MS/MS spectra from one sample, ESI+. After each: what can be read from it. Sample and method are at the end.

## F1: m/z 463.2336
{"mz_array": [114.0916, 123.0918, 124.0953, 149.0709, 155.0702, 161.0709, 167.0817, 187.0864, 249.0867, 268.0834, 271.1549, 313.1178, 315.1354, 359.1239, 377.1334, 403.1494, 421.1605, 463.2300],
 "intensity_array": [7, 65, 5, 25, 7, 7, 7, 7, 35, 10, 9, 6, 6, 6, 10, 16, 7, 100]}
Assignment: Best ion formula, uncertain: C25H35O8+. This spectrum alone may not be enough to confirm it. Some main peaks are unassigned, so the spectrum may be mixed. RT = 3.8 min

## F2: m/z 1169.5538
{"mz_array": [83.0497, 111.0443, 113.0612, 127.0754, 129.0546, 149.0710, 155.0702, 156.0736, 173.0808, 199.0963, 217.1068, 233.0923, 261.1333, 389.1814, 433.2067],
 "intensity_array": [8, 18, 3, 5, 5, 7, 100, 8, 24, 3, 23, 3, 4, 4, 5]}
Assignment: Best ion formula, uncertain: C50H89O30+. RT = 5.9 min.
Assigned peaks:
83.0497 = C5H7O+
111.0443 = C6H7O2+
127.0754 = C7H11O2+
129.0546 = C6H9O3+
217.1068 = C10H17O5+
433.2067 = C20H33O10+

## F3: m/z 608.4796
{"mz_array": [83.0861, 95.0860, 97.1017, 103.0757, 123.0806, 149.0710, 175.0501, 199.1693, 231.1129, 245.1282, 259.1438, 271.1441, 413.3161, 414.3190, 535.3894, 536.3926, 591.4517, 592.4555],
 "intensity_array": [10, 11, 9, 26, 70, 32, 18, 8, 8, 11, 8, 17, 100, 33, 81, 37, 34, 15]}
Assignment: Precursor loses NH3 to 591.4517. Fragments with one fitting formula: 97.1017 C7H13+, 95.0860 C7H11+, 83.0861 C6H11+. RT = 9.6 min

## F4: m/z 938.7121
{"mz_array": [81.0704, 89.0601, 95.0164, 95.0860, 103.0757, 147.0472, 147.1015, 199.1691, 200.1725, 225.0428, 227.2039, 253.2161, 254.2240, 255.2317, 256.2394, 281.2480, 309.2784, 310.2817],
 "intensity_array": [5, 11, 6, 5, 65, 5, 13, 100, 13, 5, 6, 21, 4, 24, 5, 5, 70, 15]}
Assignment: Fragments with one fitting formula: 95.0860 C7H11+, 89.0601 C4H9O2+, 81.0704 C6H9+. RT = 10.1 min

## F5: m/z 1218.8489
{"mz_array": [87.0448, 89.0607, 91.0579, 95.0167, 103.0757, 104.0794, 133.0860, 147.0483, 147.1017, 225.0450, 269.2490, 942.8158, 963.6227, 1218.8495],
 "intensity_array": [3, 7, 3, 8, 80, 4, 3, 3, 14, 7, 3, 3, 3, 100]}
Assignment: Best ion formula, uncertain: C62H112N11O13+. RT = 10.3 min.
Possible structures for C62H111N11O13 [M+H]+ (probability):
Cyclosporin C, CC=CCC(C)C(O)C1C(=O)NC(C(C)O)C(=O)N(C)CC(=O)N(C)C(CC(C)C)C(=O)NC(C(C)C)C(=O)N(C)C(CC(C)C)C(=O)NC(C)C(=O)NC(C)C(=O)N(C)C(CC(C)C)C(=O)N(C)C(CC(C)C)C(=O)N(C)C(C(C)C)C(=O)N1C, p=0.30
[8'-Hydroxy-MeBmt]1-CsA, CCC1NC(=O)C(C(O)C(C)CC=CCO)N(C)C(=O)C(C(C)C)N(C)C(=O)C(CC(C)C)N(C)C(=O)C(CC(C)C)N(C)C(=O)C(C)NC(=O)C(C)NC(=O)C(CC(C)C)N(C)C(=O)C(C(C)C)NC(=O)C(CC(C)C)N(C)C(=O)CN(C)C1=O, p=0.04
CC=CCC(C)C(O)C1C(=O)NC(CC)C(=O)N(C)CC(=O)N(C)C(CC(C)C)C(=O)NC(C)(C(C)O)C(=O)N(C)C(CC(C)C)C(=O)NC(C)C(=O)NC(C)C(=O)N(C)C(CC(C)C)C(=O)N(C)C(CC(C)C)C(=O)N(C)C(C(C)C)C(=O)N1C, p=0.04
something else, p=0.62
Assigned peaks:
87.0448 = C4H7O2+
103.0757 = C5H11O2+
147.1017 = C7H15O3+
1218.8495 = precursor

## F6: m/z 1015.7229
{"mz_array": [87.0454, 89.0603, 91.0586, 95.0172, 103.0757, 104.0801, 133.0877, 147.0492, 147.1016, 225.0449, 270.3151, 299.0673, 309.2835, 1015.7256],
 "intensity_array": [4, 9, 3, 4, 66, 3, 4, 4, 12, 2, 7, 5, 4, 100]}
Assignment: Fragments with one fitting formula: 89.0603 C4H9O2+, 87.0454 C4H7O2+. RT = 10.4 min

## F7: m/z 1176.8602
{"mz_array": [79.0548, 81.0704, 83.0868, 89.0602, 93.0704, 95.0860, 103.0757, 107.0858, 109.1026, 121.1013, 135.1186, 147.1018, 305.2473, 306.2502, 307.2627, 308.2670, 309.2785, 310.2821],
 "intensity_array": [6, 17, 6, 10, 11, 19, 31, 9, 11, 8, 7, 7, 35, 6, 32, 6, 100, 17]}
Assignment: Fragments with one fitting formula: 135.1186 C10H15+, 121.1013 C9H13+, 109.1026 C8H13+, 107.0858 C8H11+, 95.0860 C7H11+, 93.0704 C7H9+, 89.0602 C4H9O2+, 83.0868 C6H11+, 81.0704 C6H9+, 79.0548 C6H7+. RT = 10.6 min

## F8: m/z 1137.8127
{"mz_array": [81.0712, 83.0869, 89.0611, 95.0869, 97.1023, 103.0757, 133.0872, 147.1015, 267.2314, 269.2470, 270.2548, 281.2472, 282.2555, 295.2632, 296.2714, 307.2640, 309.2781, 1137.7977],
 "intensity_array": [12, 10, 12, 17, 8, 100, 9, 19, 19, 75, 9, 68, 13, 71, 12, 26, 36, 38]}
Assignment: Fragments with one fitting formula: 97.1023 C7H13+, 95.0869 C7H11+, 89.0611 C4H9O2+, 83.0869 C6H11+, 81.0712 C6H9+. RT = 10.7 min

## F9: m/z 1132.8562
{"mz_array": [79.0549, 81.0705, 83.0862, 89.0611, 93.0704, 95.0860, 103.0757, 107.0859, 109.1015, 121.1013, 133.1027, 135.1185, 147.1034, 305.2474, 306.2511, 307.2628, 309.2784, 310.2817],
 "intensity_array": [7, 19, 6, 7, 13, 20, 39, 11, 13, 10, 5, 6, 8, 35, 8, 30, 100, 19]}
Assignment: Fragments with one fitting formula: 135.1185 C10H15+, 121.1013 C9H13+, 109.1015 C8H13+, 107.0859 C8H11+, 95.0860 C7H11+, 93.0704 C7H9+, 89.0611 C4H9O2+, 83.0862 C6H11+, 81.0705 C6H9+, 79.0549 C6H7+. RT = 10.7 min

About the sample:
Sample origin: Homo sapiens
Mass spectrometer: Q Exactive
Study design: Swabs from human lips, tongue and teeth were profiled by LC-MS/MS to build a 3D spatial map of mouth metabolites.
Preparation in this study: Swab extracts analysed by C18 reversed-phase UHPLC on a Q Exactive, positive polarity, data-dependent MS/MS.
Method: C18 RP-UHPLC, Q Exactive, positive mode
Material: mouth swab
Dataset: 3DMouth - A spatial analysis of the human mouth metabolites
